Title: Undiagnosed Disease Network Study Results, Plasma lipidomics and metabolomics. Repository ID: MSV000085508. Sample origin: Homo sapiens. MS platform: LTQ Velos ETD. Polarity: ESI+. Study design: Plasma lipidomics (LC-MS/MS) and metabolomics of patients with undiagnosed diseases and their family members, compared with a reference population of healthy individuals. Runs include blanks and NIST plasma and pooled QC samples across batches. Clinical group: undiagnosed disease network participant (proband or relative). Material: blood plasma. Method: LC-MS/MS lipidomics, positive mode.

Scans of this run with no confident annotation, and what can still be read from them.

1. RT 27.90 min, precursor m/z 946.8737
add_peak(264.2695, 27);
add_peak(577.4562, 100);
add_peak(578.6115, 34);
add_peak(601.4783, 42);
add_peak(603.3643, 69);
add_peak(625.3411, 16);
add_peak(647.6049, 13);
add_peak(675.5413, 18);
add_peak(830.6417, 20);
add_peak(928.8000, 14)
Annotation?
Best ion formula, uncertain: C60H116NO6+. Some main peaks are unassigned, so the spectrum may be mixed.

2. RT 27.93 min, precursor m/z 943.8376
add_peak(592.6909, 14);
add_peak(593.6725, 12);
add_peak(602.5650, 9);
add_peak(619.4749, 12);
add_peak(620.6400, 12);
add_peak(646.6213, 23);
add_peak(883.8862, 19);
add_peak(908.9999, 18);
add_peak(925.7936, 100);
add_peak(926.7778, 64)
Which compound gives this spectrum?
Best ion formula, uncertain: C59H111N2O6+. Another ion of the same compound would help confirm this. Some main peaks are unassigned, so the spectrum may be mixed.

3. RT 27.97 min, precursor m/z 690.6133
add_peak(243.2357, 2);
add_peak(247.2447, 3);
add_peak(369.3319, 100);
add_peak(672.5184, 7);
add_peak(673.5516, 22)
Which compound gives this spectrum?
Best ion formula, uncertain: C47H80NO2+. This scan alone may not settle the call. Some main peaks are unassigned, so the spectrum may be mixed.

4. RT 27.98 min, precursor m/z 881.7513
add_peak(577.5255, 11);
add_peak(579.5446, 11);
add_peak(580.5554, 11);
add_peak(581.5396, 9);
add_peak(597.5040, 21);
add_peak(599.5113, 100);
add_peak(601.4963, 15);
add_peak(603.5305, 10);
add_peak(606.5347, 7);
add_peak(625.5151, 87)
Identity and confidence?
Ion formula C55H102NaO6+; adduct and structure open. Likely class: Glycerolipids. This scan alone may not settle the call. Confidence 0.96.
Peak assignments: 579.5446 = C39H72NaO+; 597.5040 = C34H70NaO6+; 625.5151 = C39H70NaO4+

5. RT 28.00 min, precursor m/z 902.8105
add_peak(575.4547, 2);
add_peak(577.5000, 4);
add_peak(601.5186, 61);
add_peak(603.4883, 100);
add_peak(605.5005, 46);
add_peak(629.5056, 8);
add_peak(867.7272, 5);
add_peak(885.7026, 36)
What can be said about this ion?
Best ion formula, uncertain: C57H108NO6+. This scan alone may not settle the call.

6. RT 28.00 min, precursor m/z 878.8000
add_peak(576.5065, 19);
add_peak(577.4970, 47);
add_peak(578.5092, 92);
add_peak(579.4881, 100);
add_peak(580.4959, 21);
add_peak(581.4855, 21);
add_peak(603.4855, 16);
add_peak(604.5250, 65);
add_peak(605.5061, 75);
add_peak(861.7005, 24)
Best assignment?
Best ion formula, uncertain: C55H106NO6+. The selected precursor is its M+2 isotope peak.

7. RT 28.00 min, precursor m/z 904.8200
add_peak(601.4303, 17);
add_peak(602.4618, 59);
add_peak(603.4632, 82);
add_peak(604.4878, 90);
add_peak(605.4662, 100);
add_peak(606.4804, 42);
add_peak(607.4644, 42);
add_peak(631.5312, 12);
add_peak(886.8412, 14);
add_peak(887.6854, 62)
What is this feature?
Best ion formula, uncertain: C57H108NO6+. The selected precursor is its M+2 isotope peak.

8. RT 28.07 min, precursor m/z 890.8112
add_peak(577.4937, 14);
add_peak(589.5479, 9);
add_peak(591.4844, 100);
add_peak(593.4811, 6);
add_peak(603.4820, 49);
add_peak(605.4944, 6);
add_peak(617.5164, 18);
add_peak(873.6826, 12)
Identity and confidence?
Best ion formula, uncertain: C56H108NO6+. Confidence 0.59.
Peak assignments: 591.4844 = C36H65NO5+•

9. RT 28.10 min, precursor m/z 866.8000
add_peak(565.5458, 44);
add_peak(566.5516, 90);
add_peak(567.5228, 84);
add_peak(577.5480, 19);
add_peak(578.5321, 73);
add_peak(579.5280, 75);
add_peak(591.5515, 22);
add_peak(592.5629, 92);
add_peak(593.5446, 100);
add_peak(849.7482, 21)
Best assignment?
Best ion formula, uncertain: C54H106NO6+. The selected precursor is its M+2 isotope peak.

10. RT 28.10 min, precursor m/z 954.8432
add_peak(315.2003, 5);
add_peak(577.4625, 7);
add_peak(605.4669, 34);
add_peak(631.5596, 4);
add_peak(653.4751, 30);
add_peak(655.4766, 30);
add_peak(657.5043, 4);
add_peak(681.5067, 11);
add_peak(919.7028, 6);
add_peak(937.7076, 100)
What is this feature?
Best ion formula, uncertain: C61H112NO6+. Some main peaks are unassigned, so the spectrum may be mixed.

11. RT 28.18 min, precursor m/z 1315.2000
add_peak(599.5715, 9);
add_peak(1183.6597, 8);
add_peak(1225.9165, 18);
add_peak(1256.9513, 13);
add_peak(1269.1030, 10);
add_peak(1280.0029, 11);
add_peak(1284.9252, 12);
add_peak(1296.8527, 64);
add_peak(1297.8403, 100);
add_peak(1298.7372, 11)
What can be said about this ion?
Ion formula C90H156NO4+; adduct and structure open. Another ion of the same compound would help confirm this. Some main peaks are unassigned, so the spectrum may be mixed.

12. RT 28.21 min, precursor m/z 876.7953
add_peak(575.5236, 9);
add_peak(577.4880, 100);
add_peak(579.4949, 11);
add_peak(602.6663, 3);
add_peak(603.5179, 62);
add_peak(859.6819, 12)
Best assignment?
Best ion formula, uncertain: C55H106NO6+.

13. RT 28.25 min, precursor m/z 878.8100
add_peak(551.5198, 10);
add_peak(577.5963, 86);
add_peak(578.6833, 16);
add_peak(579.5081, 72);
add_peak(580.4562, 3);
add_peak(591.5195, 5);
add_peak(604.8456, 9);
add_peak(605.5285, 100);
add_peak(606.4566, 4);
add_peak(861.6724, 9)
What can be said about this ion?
Best ion formula, uncertain: C55H108NO6+. This scan alone may not settle the call. Some main peaks are unassigned, so the spectrum may be mixed.

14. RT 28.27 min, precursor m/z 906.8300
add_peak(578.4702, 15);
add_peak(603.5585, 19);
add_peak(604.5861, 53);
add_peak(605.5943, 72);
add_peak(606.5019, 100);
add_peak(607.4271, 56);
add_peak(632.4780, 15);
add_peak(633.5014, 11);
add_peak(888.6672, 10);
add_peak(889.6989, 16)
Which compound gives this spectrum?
Best ion formula, uncertain: C57H110NO6+. The selected precursor is its M+2 isotope peak.

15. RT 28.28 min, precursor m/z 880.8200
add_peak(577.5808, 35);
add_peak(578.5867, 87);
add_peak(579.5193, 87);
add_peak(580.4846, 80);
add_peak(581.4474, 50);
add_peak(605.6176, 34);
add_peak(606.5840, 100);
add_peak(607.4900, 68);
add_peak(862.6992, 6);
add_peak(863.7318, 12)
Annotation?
Best ion formula, uncertain: C55H108NO6+. The selected precursor is its M+2 isotope peak.

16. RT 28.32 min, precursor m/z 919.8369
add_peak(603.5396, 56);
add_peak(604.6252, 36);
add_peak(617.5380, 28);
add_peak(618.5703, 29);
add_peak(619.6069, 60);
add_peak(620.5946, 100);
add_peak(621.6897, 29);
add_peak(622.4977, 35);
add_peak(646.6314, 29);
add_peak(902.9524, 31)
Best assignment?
Best ion formula, uncertain: C57H111N2O6+. Another ion of the same compound would help confirm this. Confidence 0.73.
Peak assignments: 617.5380 = C39H71NO4+•; 618.5703 = C39H74N2O3+•; 620.5946 = C40H78NO3+; 621.6897 = C43H89O+

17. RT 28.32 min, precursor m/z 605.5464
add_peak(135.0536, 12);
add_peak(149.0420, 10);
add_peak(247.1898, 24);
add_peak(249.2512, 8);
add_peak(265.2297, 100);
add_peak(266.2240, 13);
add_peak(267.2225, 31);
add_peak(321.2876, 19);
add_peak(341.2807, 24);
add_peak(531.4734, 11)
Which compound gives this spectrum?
Ion formula C39H73O4+; adduct and structure open. This scan alone may not settle the call.

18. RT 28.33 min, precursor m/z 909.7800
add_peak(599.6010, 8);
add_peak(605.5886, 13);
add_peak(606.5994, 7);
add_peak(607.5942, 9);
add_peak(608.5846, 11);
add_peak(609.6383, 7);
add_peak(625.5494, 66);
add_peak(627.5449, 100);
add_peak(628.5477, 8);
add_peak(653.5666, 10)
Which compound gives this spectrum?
Ion formula C57H106NaO6+; adduct and structure open. This scan alone may not settle the call.

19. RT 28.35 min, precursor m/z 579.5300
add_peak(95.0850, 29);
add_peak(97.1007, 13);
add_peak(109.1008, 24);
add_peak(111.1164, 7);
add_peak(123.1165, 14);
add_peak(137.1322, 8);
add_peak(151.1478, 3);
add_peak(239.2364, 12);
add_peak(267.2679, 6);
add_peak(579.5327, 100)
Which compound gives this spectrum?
Best ion formula, uncertain: C37H71O4+.
Peak assignments: 95.0850 = C7H11+; 97.1007 = C7H13+; 109.1008 = C8H13+; 111.1164 = C8H15+; 123.1165 = C9H15+; 137.1322 = C10H17+; 151.1478 = C11H19+; 239.2364 = C16H31O+; 267.2679 = C18H35O+; 579.5327 = precursor

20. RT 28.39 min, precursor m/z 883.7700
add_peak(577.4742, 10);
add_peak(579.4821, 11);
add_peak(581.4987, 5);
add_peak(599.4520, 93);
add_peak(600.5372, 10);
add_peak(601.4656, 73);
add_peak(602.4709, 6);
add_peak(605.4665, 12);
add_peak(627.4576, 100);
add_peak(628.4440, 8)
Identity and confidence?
Ion formula C55H104NaO6+; adduct and structure open. This scan alone may not settle the call. Some main peaks are unassigned, so the spectrum may be mixed.

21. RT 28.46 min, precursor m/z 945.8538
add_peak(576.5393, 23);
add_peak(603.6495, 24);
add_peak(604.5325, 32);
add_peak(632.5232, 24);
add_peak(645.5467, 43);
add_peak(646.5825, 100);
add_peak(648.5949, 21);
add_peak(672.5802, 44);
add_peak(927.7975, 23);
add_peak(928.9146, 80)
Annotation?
Best ion formula, uncertain: C59H113N2O6+. Another ion of the same compound would help confirm this.

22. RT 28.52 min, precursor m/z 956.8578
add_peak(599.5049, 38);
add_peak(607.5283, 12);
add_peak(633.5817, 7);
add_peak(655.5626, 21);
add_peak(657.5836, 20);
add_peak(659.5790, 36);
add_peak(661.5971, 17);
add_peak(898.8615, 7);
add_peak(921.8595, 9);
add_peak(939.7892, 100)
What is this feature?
Ion formula C61H114NO6+; adduct and structure open.

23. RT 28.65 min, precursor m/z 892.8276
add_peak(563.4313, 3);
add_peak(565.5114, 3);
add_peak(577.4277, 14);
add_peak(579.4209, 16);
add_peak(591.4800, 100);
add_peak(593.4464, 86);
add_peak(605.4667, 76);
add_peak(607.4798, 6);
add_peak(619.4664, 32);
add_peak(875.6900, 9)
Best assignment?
Ion formula C56H110NO6+; adduct and structure open. This scan alone may not settle the call. Some main peaks are unassigned, so the spectrum may be mixed.

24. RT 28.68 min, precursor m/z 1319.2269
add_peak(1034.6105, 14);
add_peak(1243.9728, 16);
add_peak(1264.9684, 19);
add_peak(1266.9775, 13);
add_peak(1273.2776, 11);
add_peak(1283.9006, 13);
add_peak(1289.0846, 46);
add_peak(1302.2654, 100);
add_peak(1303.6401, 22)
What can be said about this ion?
Ion formula C90H160NO4+; adduct and structure open. Another ion of the same compound would help confirm this. Some main peaks are unassigned, so the spectrum may be mixed.

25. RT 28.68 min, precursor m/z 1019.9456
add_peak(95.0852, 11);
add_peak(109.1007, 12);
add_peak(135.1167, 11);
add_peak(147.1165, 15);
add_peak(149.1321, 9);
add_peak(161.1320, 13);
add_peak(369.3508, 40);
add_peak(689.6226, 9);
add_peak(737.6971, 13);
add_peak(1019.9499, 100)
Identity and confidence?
C72H123O2+; most likely C72H122O2 as [M+H]+. No structure assigned. This scan alone may not settle the call. Confidence 0.71.
Possible structures for C72H122O2 [M+H]+ (probability): CC(C)CCCC(C)C1CCC2C3CC=C4CC(CCCCCCCCC=CCCCCCCCC(=O)OC5CCC6(C)C(=CCC7C6CCC6(C)C(C(C)CCCC(C)C)CCC76)C5)CCC4(C)C3CCC12C: 0.25; none of these: 0.75
Peak assignments: 95.0852 = C7H11+; 109.1007 = C8H13+; 135.1167 = C10H15+; 147.1165 = C11H15+; 149.1321 = C11H17+; 161.1320 = C12H17+; 369.3508 = C27H45+; 689.6226 = C48H81O2+; 737.6971 = C54H89+; 1019.9499 = precursor

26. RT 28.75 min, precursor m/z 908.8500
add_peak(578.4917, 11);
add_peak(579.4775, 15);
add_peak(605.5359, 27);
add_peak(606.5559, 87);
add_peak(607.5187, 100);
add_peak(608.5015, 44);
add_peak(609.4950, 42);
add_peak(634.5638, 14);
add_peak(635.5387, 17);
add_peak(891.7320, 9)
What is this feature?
Best ion formula, uncertain: C57H112NO6+. The selected precursor is its M+2 isotope peak.

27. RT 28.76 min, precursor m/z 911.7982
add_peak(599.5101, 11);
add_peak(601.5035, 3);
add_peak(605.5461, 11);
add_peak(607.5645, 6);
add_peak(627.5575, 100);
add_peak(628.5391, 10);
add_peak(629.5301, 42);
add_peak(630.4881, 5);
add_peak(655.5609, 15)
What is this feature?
Ion formula C57H108NaO6+; adduct and structure open. This scan alone may not settle the call.

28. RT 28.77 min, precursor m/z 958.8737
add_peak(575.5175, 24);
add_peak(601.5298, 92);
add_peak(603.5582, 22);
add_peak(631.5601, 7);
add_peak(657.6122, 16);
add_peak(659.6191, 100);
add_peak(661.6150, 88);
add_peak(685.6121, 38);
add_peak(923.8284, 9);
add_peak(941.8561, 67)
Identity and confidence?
Ion formula C61H116NO6+; adduct and structure open.

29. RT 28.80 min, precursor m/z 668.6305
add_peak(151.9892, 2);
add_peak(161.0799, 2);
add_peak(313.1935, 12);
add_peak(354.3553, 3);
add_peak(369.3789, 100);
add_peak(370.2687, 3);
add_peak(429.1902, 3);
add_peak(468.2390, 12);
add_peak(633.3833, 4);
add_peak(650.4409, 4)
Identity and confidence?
Ion formula C45H82NO2+; adduct and structure open. This scan alone may not settle the call. Some main peaks are unassigned, so the spectrum may be mixed.

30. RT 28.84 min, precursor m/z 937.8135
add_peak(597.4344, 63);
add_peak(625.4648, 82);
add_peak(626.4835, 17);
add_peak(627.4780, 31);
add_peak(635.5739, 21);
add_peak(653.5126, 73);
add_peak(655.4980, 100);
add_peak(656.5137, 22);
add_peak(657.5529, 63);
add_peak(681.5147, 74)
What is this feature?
Best ion formula, uncertain: C61H109O6+. This scan alone may not settle the call.
